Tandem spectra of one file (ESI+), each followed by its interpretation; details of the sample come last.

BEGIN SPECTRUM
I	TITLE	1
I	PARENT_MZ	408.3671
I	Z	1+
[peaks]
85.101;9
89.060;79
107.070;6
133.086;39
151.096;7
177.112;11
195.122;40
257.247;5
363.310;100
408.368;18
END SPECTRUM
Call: [M+NH4]+ of C22H46O5; a weak lead is 2-[2-[2-(2-tetradecoxyethoxy)ethoxy]ethoxy]ethanol, CCCCCCCCCCCCCCOCCOCCOCCOCCO or something close to it. (p = 0.50). It comes off at 314 s.
Chance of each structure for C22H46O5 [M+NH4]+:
- 2-[2-[2-(2-tetradecoxyethoxy)ethoxy]ethoxy]ethanol, CCCCCCCCCCCCCCOCCOCCOCCOCCO: 0.24
- none of these: 0.76
Annotated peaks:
- m/z 408.368 C22H50NO5+ precursor
- m/z 363.310 C20H43O5+
- m/z 195.122 C8H19O5+
- m/z 151.096 C6H15O4+
- m/z 107.070 C4H11O3+
- m/z 85.101 C6H13+

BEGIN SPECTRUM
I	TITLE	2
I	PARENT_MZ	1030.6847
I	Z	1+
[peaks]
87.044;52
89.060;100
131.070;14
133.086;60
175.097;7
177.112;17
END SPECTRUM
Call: Likely CCCCCCCCCc1ccc(OCCOCCOCCOCCOCCOCCOCCOCCOCCOCCOCCOCCOCCOCCOCCOCCOCCOCCO)cc1 (C51H96O19, [M+NH4]+). (p = 0.72). It comes off at 303 s.
Chance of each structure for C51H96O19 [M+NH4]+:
- CCCCCCCCCc1ccc(OCCOCCOCCOCCOCCOCCOCCOCCOCCOCCOCCOCCOCCOCCOCCOCCOCCOCCO)cc1: 0.72
- none of these: 0.28
Annotated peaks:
- m/z 177.112 C8H17O4+ (piece *CCOCCOCCOCCO)
- m/z 175.097 C8H15O4+
- m/z 133.086 C6H13O3+ (piece *CCOCCOCCO)
- m/z 131.070 C6H11O3+
- m/z 89.060 C4H9O2+ (piece *CCOCCO)
- m/z 87.044 C4H7O2+

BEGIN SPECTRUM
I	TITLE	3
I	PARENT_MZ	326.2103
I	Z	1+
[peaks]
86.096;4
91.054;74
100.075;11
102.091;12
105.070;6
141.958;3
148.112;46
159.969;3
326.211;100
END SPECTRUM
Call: Ion C21H28NO2+, likely [M+H]+ of C21H27NO2; structure open. (p = 0.74). It comes off at 225 s.
Chance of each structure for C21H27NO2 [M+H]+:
- CCN(Cc1ccccc1)CC(O)COc1ccc2c(c1)CCC2: 0.13
- 1-[benzyl(ethyl)amino]-3-(2-prop-2-enylphenoxy)propan-2-ol, C=CCc1ccccc1OCC(O)CN(CC)Cc1ccccc1: 0.06
- none of these: 0.81
Annotated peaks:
- m/z 326.211 C21H28NO2+ precursor
- m/z 148.112 C10H14N+
- m/z 105.070 C8H9+
- m/z 102.091 C5H12NO+
- m/z 100.075 C5H10NO+
- m/z 91.054 C7H7+
- m/z 86.096 C5H12N+

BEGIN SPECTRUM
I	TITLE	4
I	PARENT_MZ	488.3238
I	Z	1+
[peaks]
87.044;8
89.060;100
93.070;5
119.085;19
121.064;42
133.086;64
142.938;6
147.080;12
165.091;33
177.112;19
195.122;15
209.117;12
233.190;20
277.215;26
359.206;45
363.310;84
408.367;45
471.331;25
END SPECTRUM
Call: Mass differences fit SO3 to 408.367. Small ions: 133.086 C6H13O3+, 121.064 C8H9O+, 119.085 C9H11+, 89.060 C4H9O2+, 87.044 C4H7O2+. Formula: undetermined. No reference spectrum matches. It comes off at 315 s.

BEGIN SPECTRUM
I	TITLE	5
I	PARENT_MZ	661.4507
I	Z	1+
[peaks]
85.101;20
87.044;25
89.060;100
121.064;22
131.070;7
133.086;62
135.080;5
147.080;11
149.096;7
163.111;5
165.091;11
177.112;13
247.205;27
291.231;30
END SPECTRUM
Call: [M+H]+ of C35H64O11; a weak lead is CCCCCCCCCc1ccc(OCCOCCOCCOCCOCCOCCOCCOCCOCCOCCO)cc1 or something close to it. (p = 0.52). It comes off at 333 s.
Chance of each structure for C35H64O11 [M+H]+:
- CCCCCCCCCc1ccc(OCCOCCOCCOCCOCCOCCOCCOCCOCCOCCO)cc1: 0.28
- CC(C)C(C)CC(C)(C)c1ccc(OCCOCCOCCOCCOCCOCCOCCOCCOCCOCCO)cc1: 0.07
- CCCCCCC(C)(C)c1ccc(OCCOCCOCCOCCOCCOCCOCCOCCOCCOCCO)cc1: 0.03
- CCC(C)CCC(CC)c1ccc(OCCOCCOCCOCCOCCOCCOCCOCCOCCOCCO)cc1: 0.03
- CC(C)CCCCCCc1ccc(OCCOCCOCCOCCOCCOCCOCCOCCOCCOCCO)cc1: 0.03
- none of these: 0.56
Annotated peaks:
- m/z 291.231 C19H31O2+
- m/z 247.205 C17H27O+
- m/z 177.112 C8H17O4+
- m/z 165.091 C10H13O2+
- m/z 163.111 C11H15O+
- m/z 149.096 C10H13O+
- m/z 147.080 C10H11O+
- m/z 135.080 C9H11O+
- m/z 133.086 C6H13O3+
- m/z 131.070 C6H11O3+
- m/z 121.064 C8H9O+
- m/z 89.060 C4H9O2+
- m/z 87.044 C4H7O2+
- m/z 85.101 C6H13+

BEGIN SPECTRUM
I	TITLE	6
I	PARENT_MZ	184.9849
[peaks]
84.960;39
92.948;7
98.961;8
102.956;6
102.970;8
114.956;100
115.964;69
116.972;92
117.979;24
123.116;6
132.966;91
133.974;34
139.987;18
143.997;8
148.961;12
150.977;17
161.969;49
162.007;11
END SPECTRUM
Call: Likely inorganic or metal-containing ion. (p = 0.80). It comes off at 199 s.

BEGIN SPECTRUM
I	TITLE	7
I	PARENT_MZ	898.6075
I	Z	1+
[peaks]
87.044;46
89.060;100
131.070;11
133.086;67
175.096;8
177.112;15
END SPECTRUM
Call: Ion C45H88NO16+, likely [M+NH4]+ of C45H84O16; structure open. (p = 0.85). It comes off at 305 s.
Chance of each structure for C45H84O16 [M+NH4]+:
- CCCCCCCCCc1ccc(OCCOCCOCCOCCOCCOCCOCCOCCOCCOCCOCCOCCOCCOCCOCCO)cc1: 0.44
- CCCCCCC(C)(C)c1ccc(OCCOCCOCCOCCOCCOCCOCCOCCOCCOCCOCCOCCOCCOCCOCCO)cc1: 0.07
- CCC(C)CCC(CC)c1ccc(OCCOCCOCCOCCOCCOCCOCCOCCOCCOCCOCCOCCOCCOCCOCCO)cc1: 0.05
- CCCCCCCCCc1ccccc1OCCOCCOCCOCCOCCOCCOCCOCCOCCOCCOCCOCCOCCOCCOCCO: 0.04
- none of these: 0.40
Annotated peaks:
- m/z 177.112 C8H17O4+
- m/z 175.096 C8H15O4+
- m/z 133.086 C6H13O3+
- m/z 131.070 C6H11O3+
- m/z 89.060 C4H9O2+
- m/z 87.044 C4H7O2+

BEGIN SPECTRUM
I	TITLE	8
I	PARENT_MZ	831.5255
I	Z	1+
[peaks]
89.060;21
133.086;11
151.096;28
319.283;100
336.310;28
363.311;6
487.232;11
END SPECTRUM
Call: Small ions: 151.096 C6H15O4+, 133.086 C6H13O3+, 89.060 C4H9O2+. Formula: undetermined. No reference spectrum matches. It comes off at 312 s.

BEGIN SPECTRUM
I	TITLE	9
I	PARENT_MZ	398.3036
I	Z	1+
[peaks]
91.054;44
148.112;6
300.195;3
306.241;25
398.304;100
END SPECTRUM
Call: Composition C26H40NO2+; not identified further. A better scan would help confirm this. (p = 0.97). It comes off at 241 s.
Annotated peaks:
- m/z 398.304 C26H40NO2+ precursor
- m/z 306.241 C19H32NO2+
- m/z 300.195 C19H26NO2+
- m/z 148.112 C10H14N+
- m/z 91.054 C7H7+

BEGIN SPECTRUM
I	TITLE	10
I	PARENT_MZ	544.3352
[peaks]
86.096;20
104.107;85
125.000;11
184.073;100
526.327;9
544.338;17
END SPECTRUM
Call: A weak lead: LPC 20:4, C28H50NO7P, [M+H]+. (p = 0.62). It comes off at 293 s.
Annotated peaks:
- m/z 544.338 C28H51NO7P+ precursor
- m/z 526.327 C28H49NO6P+
- m/z 184.073 C5H15NO4P+
- m/z 125.000 C2H6O4P+
- m/z 104.107 C5H14NO+
- m/z 86.096 C5H12N+

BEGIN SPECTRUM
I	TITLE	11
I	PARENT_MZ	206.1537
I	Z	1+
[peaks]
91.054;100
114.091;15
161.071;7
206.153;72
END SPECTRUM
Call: Ion C13H20NO+, likely [M+H]+ of C13H19NO; structure open. (p = 0.82). It comes off at 117 s.
Chance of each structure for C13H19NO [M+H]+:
- (1-benzylpiperidin-4-yl)methanol, OCC1CCN(Cc2ccccc2)CC1: 0.13
- 4-benzyl-2,6-dimethylmorpholine, CC1CN(Cc2ccccc2)CC(C)O1: 0.04
- none of these: 0.83
Annotated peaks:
- m/z 206.153 C13H20NO+ precursor
- m/z 114.091 C6H12NO+
- m/z 91.054 C7H7+

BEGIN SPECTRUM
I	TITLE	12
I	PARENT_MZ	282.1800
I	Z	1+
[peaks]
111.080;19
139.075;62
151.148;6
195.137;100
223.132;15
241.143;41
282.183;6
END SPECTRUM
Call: Small ions: 151.148 C11H19+, 111.080 C7H11O+. Formula: undetermined. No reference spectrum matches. It comes off at 205 s.

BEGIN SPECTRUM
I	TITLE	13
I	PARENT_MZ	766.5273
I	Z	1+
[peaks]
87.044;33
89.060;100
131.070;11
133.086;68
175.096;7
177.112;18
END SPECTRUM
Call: Tentatively CCCCCCCCCc1ccc(OCCOCCOCCOCCOCCOCCOCCOCCOCCOCCOCCOCCO)cc1 (C39H72O13, [M+NH4]+). (p = 0.54). It comes off at 305 s.
Chance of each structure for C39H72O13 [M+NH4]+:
- CCCCCCCCCc1ccc(OCCOCCOCCOCCOCCOCCOCCOCCOCCOCCOCCOCCO)cc1: 0.54
- none of these: 0.46
Annotated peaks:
- m/z 177.112 C8H17O4+
- m/z 175.096 C8H15O4+
- m/z 133.086 C6H13O3+
- m/z 131.070 C6H11O3+
- m/z 89.060 C4H9O2+
- m/z 87.044 C4H7O2+

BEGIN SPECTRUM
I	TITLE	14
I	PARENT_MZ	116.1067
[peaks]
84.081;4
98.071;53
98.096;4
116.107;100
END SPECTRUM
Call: Best ion formula, uncertain: C6H14NO+. This ion alone may not settle the call. It comes off at 18 s.

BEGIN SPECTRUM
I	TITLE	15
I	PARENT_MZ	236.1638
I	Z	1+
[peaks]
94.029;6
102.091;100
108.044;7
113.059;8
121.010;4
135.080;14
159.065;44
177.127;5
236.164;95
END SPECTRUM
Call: Ion C14H22NO2+, likely [M+H]+ of C14H21NO2; structure open. (p = 0.76). It comes off at 174 s.
Annotated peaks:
- m/z 236.164 C14H22NO2+ precursor
- m/z 177.127 C12H17O+
- m/z 135.080 C9H11O+
- m/z 113.059 C6H9O2+
- m/z 108.044 C6H6NO+
- m/z 102.091 C5H12NO+
- m/z 94.029 C5H4NO+

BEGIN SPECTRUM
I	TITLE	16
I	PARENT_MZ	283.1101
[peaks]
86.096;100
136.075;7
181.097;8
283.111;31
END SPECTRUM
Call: Best ion formula, uncertain: C13H19N2O3S+. (p = 0.78). It comes off at 127 s.
Annotated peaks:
- m/z 283.111 C13H19N2O3S+ precursor
- m/z 181.097 C9H13N2O2+
- m/z 136.075 C8H10NO+
- m/z 86.096 C5H12N+

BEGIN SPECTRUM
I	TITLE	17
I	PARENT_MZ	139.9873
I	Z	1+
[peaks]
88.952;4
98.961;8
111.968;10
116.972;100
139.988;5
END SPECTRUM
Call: Likely inorganic or metal-containing ion. A better scan would help confirm this. (p = 0.78). It comes off at 203 s.

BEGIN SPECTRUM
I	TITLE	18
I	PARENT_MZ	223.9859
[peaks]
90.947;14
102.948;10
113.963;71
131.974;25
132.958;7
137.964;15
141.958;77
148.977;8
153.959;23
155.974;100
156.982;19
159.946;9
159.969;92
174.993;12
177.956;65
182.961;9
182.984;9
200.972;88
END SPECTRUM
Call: Likely inorganic or metal-containing ion. (p = 0.80). It comes off at 237 s.

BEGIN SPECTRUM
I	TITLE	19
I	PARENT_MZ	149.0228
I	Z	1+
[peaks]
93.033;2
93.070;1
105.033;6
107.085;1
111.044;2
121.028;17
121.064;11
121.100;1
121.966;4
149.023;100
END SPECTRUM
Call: Composition C8H5O3+; not identified further. A better scan would help confirm this. (p = 0.98). It comes off at 173 s.
Annotated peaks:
- m/z 149.023 C8H5O3+ precursor
- m/z 121.028 C7H5O2+
- m/z 105.033 C7H5O+
- m/z 93.033 C6H5O+

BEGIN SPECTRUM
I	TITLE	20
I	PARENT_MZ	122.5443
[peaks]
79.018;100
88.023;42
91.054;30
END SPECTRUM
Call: Formula: undetermined. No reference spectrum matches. It comes off at 267 s.

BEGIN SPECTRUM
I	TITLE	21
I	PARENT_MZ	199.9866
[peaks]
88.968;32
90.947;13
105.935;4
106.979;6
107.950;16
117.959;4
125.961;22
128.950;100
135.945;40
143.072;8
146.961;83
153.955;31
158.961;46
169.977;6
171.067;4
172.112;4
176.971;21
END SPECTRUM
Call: Likely inorganic or metal-containing ion. (p = 0.80). It comes off at 237 s.

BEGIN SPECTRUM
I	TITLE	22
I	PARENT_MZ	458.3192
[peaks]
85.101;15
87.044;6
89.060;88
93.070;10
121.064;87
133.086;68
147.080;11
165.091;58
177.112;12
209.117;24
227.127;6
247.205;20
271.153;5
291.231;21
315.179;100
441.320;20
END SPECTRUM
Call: Small ions: 133.086 C6H13O3+, 121.064 C8H9O+, 93.070 C7H9+, 89.060 C4H9O2+, 87.044 C4H7O2+, 85.101 C6H13+. Formula: undetermined. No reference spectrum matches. It comes off at 333 s.

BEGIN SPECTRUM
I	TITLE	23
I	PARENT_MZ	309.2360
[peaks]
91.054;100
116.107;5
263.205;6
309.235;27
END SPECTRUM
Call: Small ions: 91.054 C7H7+. Ranked ion formulas (unconfirmed): C14H33N2O5+ 0.12. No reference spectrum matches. It comes off at 241 s.

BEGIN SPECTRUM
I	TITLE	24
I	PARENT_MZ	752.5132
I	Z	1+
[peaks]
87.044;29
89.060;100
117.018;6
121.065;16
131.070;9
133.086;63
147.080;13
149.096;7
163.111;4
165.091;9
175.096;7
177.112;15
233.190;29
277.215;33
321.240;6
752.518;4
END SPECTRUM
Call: Tentatively CC(C)(C)CC(C)(C)c1ccc(OCCOCCOCCOCCOCCOCCOCCOCCOCCOCCOCCOCCO)cc1 (C38H70O13, [M+NH4]+). (p = 0.59). It comes off at 317 s.
Chance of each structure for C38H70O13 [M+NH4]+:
- CC(C)(C)CC(C)(C)c1ccc(OCCOCCOCCOCCOCCOCCOCCOCCOCCOCCOCCOCCO)cc1: 0.59
- CCCCCCCCc1ccc(OCCOCCOCCOCCOCCOCCOCCOCCOCCOCCOCCOCCO)cc1: 0.08
- none of these: 0.33
Annotated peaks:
- m/z 752.518 C38H74NO13+ precursor
- m/z 321.240 C20H33O3+
- m/z 277.215 C18H29O2+
- m/z 233.190 C16H25O+
- m/z 177.112 C8H17O4+
- m/z 175.096 C8H15O4+
- m/z 165.091 C10H13O2+
- m/z 163.111 C11H15O+
- m/z 149.096 C10H13O+
- m/z 147.080 C10H11O+
- m/z 133.086 C6H13O3+
- m/z 131.070 C6H11O3+
- m/z 121.065 C8H9O+
- m/z 117.018 C4H5O4+
- m/z 89.060 C4H9O2+
- m/z 87.044 C4H7O2+

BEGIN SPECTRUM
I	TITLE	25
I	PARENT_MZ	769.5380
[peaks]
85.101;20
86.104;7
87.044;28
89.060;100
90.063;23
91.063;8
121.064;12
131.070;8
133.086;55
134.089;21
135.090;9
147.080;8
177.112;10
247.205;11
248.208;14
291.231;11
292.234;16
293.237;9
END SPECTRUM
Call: Small ions: 133.086 C6H13O3+, 131.070 C6H11O3+, 121.064 C8H9O+, 89.060 C4H9O2+, 87.044 C4H7O2+, 85.101 C6H13+. Formula: undetermined. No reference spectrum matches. It comes off at 331 s.

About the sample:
Source: Homo sapiens
MS platform: Q Exactive
Clinical group: no disease reported
Method: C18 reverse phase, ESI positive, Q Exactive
Extract: methanol-water (1:1)
Material: tooth powder
Dataset: phase2 1000 teeth
